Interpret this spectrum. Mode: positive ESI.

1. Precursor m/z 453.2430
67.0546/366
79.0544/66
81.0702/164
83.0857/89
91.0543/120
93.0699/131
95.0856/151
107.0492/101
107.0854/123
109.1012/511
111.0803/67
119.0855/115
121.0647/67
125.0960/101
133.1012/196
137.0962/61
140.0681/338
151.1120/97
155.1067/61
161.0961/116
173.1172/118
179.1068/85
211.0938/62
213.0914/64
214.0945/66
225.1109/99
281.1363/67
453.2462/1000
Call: Small ions: 133.1012 C10H13+, 119.0855 C9H11+, 109.1012 C8H13+, 107.0854 C8H11+, 95.0856 C7H11+, 93.0699 C7H9+, 91.0543 C7H7+, 83.0857 C6H11+, 81.0702 C6H9+, 79.0544 C6H7+, 67.0546 C5H7+. Often a marker: 91.0543 (benzyl or tropylium); isomers are possible. Observed at 270 s.

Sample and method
Source: Mus musculus
Mass spectrometer: Q Exactive
Study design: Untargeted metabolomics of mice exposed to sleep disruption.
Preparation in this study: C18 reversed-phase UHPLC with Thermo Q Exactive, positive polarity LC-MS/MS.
Strain: C57BL/6N
Method: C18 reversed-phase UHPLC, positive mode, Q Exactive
Treatment: sleep disruption (group not specified)
Project: ONR MouseStudy
Tags: Sleep disruption
Repository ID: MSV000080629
